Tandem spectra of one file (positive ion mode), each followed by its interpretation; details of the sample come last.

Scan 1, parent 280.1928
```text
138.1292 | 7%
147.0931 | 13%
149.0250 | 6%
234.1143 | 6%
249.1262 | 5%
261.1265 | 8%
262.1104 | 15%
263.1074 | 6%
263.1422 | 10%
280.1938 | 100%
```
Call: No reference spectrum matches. No confident formula. Small ions: 138.1292 C9H16N+. RT 3.6 min.

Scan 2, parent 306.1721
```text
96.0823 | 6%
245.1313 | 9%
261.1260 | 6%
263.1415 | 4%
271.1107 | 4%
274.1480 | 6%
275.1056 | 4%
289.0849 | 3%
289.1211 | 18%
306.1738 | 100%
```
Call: Best ion formula, uncertain: C17H24NO4+. This spectrum alone may not be enough to confirm it. RT 3.1 min.

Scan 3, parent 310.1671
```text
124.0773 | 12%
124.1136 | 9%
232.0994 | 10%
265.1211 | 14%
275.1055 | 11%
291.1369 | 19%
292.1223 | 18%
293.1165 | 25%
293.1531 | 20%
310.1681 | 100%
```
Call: Reads as metal adduct ion. RT 3.1 min.

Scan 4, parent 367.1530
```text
111.0457 | 11% [C6H7O2+]
174.1144 | 13% [C8H16NO3+ (C9H7NO4 lost)]
321.1093 | 12%
321.1478 | 14% [C16H21N2O5+ (CH2O2 lost)]
331.1313 | 13% [C17H19N2O5+ (2 H2O lost)]
332.1178 | 11% [C17H18NO6+ (H2O + NH3 lost)]
349.1056 | 20%
349.1432 | 35% [C17H21N2O6+ (H2O lost)]
350.1273 | 19% [C17H20NO7+ (NH3 lost)]
367.1548 | 100% [C17H23N2O7+ (precursor)]
```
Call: Likely formula C17H22N2O7 ([M+H]+, ion C17H23N2O7+). RT 3.1 min.

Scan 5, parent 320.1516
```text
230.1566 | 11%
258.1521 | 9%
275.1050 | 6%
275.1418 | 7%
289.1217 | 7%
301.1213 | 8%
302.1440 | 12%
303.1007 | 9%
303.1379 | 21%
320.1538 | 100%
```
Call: Best ion formula, uncertain: C17H22NO5+. RT 3.2 min.

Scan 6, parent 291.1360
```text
126.0564 | 6% [C6H8NO2+ (C9H11NO2 lost)]
138.0565 | 7% [C7H8NO2+ (C8H11NO2 lost)]
166.1244 | 8% [C10H16NO+ (C5H3NO3 lost)]
245.1319 | 5% [C14H17N2O2+ (CH2O2 lost)]
246.1132 | 7%
247.1101 | 11% [C13H15N2O3+ (C2H4O lost)]
273.1260 | 19% [C15H17N2O3+ (H2O lost)]
273.1622 | 8%
274.1081 | 8%
291.1380 | 100% [C15H19N2O4+ (precursor)]
```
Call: Likely formula C15H18N2O4 ([M+H]+, ion C15H19N2O4+). RT 3.1 min.

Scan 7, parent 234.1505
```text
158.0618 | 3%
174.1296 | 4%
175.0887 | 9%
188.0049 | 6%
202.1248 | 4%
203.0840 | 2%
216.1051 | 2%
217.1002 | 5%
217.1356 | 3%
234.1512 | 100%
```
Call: Ion formula C14H20NO2+; adduct and structure open. RT 3.5 min.

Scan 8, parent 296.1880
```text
120.0824 | 14% [C8H10N+ (C8H16O4 lost)]
136.0772 | 7% [C8H10NO+ (C8H16O3 lost)]
166.0879 | 7% [C9H12NO2+ (C7H14O2 lost)]
234.1154 | 5% [C13H16NO3+ (C3H10O lost)]
250.1471 | 5% [C14H20NO3+ (C2H6O lost)]
277.1218 | 7%
278.1062 | 9%
278.1428 | 7%
279.1373 | 11%
296.1888 | 100% [C16H26NO4+ (precursor)]
```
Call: Best ion formula, uncertain: C16H26NO4+. RT 3.5 min.
Possible structures (probability): Heliotrine, COC(C)C(O)(C(=O)OCC1=CCN2CCC(O)C12)C(C)C as [M+H-H2O]+ (0.24) | CCOC(=O)C1=C(C)NC(C)=C(C(=O)OCC)C1C(C)C as [M+H]+ (0.05) | not listed (0.71)

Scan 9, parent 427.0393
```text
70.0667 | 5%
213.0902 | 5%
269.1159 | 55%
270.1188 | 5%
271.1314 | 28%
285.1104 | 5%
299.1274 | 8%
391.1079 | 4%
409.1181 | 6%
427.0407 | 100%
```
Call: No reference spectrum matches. No confident formula. Small ions: 70.0667 C4H8N+. RT 3.2 min.

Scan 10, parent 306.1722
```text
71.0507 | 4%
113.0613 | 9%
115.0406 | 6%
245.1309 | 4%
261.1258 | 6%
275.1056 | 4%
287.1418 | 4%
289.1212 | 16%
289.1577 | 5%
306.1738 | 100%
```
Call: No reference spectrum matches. No confident formula. Small ions: 115.0406 C5H7O3+, 113.0613 C6H9O2+, 71.0507 C4H7O+. RT 3.5 min.

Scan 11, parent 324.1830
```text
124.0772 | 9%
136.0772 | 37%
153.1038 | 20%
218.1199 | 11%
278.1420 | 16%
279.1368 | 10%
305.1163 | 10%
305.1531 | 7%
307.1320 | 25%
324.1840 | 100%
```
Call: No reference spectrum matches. No confident formula. Neutral losses: C2H6O to 278.1420. Small ions: 136.0772 C8H10NO+, 124.0772 C7H10NO+. Commonly read as 136.0772 (tyrosine immonium), though other structures fit. RT 3.2 min.

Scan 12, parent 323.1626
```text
99.0456 | 7% [C5H7O2+]
277.1209 | 12% [C14H17N2O4+ (C2H6O lost)]
278.1034 | 7%
287.1053 | 17%
291.1004 | 7%
305.1163 | 35%
305.1531 | 20% [C16H21N2O4+ (H2O lost)]
306.1011 | 10%
306.1396 | 9%
323.1653 | 100% [C16H23N2O5+ (precursor)]
```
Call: Best ion formula, uncertain: C16H23N2O5+. This spectrum alone may not be enough to confirm it. RT 3.2 min.

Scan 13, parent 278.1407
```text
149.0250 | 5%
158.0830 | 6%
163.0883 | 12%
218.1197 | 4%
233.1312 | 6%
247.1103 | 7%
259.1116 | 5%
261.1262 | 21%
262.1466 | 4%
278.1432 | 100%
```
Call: Best ion formula, uncertain: C15H20NO4+. RT 3.2 min.

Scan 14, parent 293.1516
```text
120.0823 | 14% [C8H10N+ (C7H11NO4 lost)]
205.1004 | 5% [C11H13N2O2+ (C4H8O2 lost)]
231.1520 | 5% [C14H19N2O+ (CH2O3 lost)]
247.1125 | 5%
257.1316 | 5% [C15H17N2O2+ (2 H2O lost)]
275.1060 | 13%
275.1419 | 18% [C15H19N2O3+ (H2O lost)]
276.0903 | 5%
276.1283 | 7%
293.1538 | 100% [C15H21N2O4+ (precursor)]
```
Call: Likely formula C15H20N2O4 ([M+H]+, ion C15H21N2O4+). RT 3.1 min.
Possible structures for C15H20N2O4 [M+H]+ (probability): Bripiodionen, CC(C)C1OC(=C2C(=O)C(CC(N)=O)N=C2O)C=CC1C (0.15) | not listed (0.85)

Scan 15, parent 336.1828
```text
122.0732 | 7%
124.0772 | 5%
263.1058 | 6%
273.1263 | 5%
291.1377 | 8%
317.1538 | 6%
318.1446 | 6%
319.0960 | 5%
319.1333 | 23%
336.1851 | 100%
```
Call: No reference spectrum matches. No confident formula. Small ions: 124.0772 C7H10NO+. RT 3.2 min.

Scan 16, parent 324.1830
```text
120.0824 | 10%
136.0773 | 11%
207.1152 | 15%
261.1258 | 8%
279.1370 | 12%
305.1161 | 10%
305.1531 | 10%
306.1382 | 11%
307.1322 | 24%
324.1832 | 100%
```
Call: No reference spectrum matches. No confident formula. Small ions: 136.0773 C8H10NO+, 120.0824 C8H10N+. Commonly read as 136.0773 (tyrosine immonium), 120.0824 (phenylalanine immonium), though other structures fit. RT 3.5 min.

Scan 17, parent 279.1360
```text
149.0250 | 12% [C8H5O3+ (C6H14N2O lost)]
202.1252 | 6% [C13H16NO+ (CH3NO3 lost)]
216.1039 | 5% [C13H14NO2+ (CH5NO2 lost)]
233.1311 | 9% [C13H17N2O2+ (CH2O2 lost)]
234.1514 | 4%
247.1101 | 10% [C13H15N2O3+ (CH4O lost)]
261.1262 | 19% [C14H17N2O3+ (H2O lost)]
262.1106 | 11% [C14H16NO4+ (NH3 lost)]
262.1469 | 12%
279.1381 | 100% [C14H19N2O4+ (precursor)]
```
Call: Best ion formula, uncertain: C14H19N2O4+. RT 3.1 min.

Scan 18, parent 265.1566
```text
72.0824 | 12% [C4H10N+ (C10H11NO3 lost)]
120.0823 | 29% [C8H10N+ (C6H11NO3 lost)]
220.0992 | 8% [C12H14NO3+ (C2H7N lost)]
221.1307 | 13% [C12H17N2O2+ (C2H4O lost)]
229.0996 | 10%
247.1106 | 31%
247.1468 | 18% [C14H19N2O2+ (H2O lost)]
248.0943 | 17%
248.1307 | 22% [C14H18NO3+ (NH3 lost)]
265.1582 | 100% [C14H21N2O3+ (precursor)]
```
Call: Likely formula C14H20N2O3 ([M+H]+, ion C14H21N2O3+). Likely class: Carboxylic acids and derivatives. RT 3.3 min.

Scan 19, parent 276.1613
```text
72.0824 | 4% [C4H10N+]
84.0460 | 6% [C4H6NO+ (C12H16O2 lost)]
85.0301 | 6% [C4H5O2+ (C12H17NO lost)]
86.0981 | 8% [C5H12N+ (C11H10O3 lost)]
144.0672 | 4% [C6H10NO3+ (C10H12 lost)]
176.0941 | 5%
231.1162 | 4%
257.1309 | 11%
259.1106 | 8%
276.1628 | 100% [C16H22NO3+ (precursor)]
```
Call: Likely formula C16H21NO3 ([M+H]+, ion C16H22NO3+). This scan alone may not settle the call. RT 3.2 min.

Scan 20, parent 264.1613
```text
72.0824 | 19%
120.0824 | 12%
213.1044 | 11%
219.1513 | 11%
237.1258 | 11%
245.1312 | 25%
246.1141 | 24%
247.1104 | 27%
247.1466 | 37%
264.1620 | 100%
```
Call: Likely formula C15H21NO3 ([M+H]+, ion C15H22NO3+). RT 3.4 min.

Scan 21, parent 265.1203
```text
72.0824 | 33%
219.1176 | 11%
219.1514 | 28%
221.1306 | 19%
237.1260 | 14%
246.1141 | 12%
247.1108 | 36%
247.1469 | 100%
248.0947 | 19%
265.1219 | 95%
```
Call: Ion formula C13H17N2O4+; adduct and structure open. RT 3.5 min.

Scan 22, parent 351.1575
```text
120.0824 | 7% [C8H10N+]
305.1147 | 7%
305.1522 | 7% [C16H21N2O4+ (CH2O2 lost)]
315.1360 | 7% [C17H19N2O4+ (2 H2O lost)]
319.1315 | 12% [C16H19N2O5+ (CH4O lost)]
333.1101 | 14%
333.1478 | 24% [C17H21N2O5+ (H2O lost)]
334.0937 | 6%
334.1358 | 12%
351.1593 | 100% [C17H23N2O6+ (precursor)]
```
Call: Likely formula C17H22N2O6 ([M+H]+, ion C17H23N2O6+). RT 3.3 min.
Possible structures for C17H22N2O6 [M+H]+ (probability): NC1C2C(CC(=O)O)OCC=C3CN4CCC1(C(=O)C(=O)O)C4CC32 (0.12) | not listed (0.88)

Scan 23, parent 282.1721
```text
89.0614 | 90%
120.0824 | 11% [C8H10N+ (C7H14O4 lost)]
133.0875 | 36%
177.1147 | 8%
182.1561 | 8% [C11H20NO+ (C4H4O3 lost)]
208.1355 | 6% [C12H18NO2+ (C3H6O2 lost)]
263.1417 | 13%
264.1258 | 19%
265.1231 | 7%
282.1729 | 100% [C15H24NO4+ (precursor)]
```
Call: Likely formula C15H23NO4 ([M+H]+, ion C15H24NO4+). RT 3.4 min.

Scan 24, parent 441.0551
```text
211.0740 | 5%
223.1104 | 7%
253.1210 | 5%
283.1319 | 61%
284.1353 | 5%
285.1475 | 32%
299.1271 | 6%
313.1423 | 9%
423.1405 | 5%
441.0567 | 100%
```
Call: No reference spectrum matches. No confident formula. RT 3.1 min.

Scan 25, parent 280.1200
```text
147.0932 | 21%
245.1312 | 49%
247.1101 | 20%
248.0932 | 29% [C13H14NO4+ (CH4O lost)]
261.1255 | 32%
262.1099 | 72% [C14H16NO4+ (H2O lost)]
262.1463 | 35%
263.1068 | 23%
263.1419 | 70%
280.1212 | 100% [C14H18NO5+ (precursor)]
```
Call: Likely formula C14H17NO5 ([M+H]+, ion C14H18NO5+). RT 3.1 min.

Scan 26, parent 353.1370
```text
136.0773 | 17% [C8H10NO+]
289.1195 | 17% [C12H19NO7+•]
290.1062 | 17% [C15H16NO5+ (CH5NO2 lost)]
307.1309 | 23% [C15H19N2O5+ (CH2O2 lost)]
317.1151 | 19% [C16H17N2O5+ (2 H2O lost)]
325.1904 | 46%
335.1267 | 70% [C16H19N2O6+ (H2O lost)]
335.1660 | 31%
336.1127 | 28% [C16H18NO7+ (NH3 lost)]
353.1374 | 100% [C16H21N2O7+ (precursor)]
```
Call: Best ion formula, uncertain: C16H21N2O7+. RT 3.2 min.

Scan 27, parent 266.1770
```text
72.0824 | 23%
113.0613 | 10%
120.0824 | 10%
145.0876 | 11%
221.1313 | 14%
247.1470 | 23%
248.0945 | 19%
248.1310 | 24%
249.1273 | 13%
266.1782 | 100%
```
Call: Likely formula C15H23NO3 ([M+H]+, ion C15H24NO3+). RT 3.4 min.

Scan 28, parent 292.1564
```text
70.0667 | 8% [C4H8N+]
126.0929 | 11% [C7H12NO+ (C9H10O3 lost)]
130.0878 | 16% [C6H12NO2+ (C10H10O2 lost)]
136.0771 | 8% [C8H10NO+ (C8H12O3 lost)]
231.1160 | 10%
261.1265 | 7%
273.1258 | 7%
275.1058 | 11%
275.1419 | 20%
292.1580 | 100% [C16H22NO4+ (precursor)]
```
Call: Best ion formula, uncertain: C16H22NO4+. This spectrum alone may not be enough to confirm it. RT 3.6 min.

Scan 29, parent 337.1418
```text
70.0668 | 7% [C4H8N+]
274.1118 | 7% [C15H16NO4+ (CH5NO2 lost)]
277.1221 | 8% [C14H17N2O4+ (C2H4O2 lost)]
291.1375 | 11% [C15H19N2O4+ (CH2O2 lost)]
292.1234 | 8%
305.1174 | 11% [C15H17N2O5+ (CH4O lost)]
319.1332 | 34% [C16H19N2O5+ (H2O lost)]
319.1695 | 7%
320.1190 | 14%
337.1442 | 100% [C16H21N2O6+ (precursor)]
```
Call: Likely formula C16H20N2O6 ([M+H]+, ion C16H21N2O6+). RT 3.4 min.

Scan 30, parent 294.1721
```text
86.0980 | 4% [C5H12N+]
96.0823 | 3% [C6H10N+ (C10H14O4 lost)]
136.0772 | 9% [C8H10NO+ (C8H14O3 lost)]
249.1267 | 4%
275.1427 | 5%
276.1278 | 3%
276.1634 | 5% [C16H22NO3+ (H2O lost)]
277.1220 | 10%
277.1589 | 3%
294.1739 | 100% [C16H24NO4+ (precursor)]
```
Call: Ion formula C16H24NO4+; adduct and structure open. RT 3.3 min.

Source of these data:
Listed for the study as a whole: Synechococcus, environmental samples
MS platform: Q Exactive
Material: marine DOM
Method: Pos mode, MS2
Title: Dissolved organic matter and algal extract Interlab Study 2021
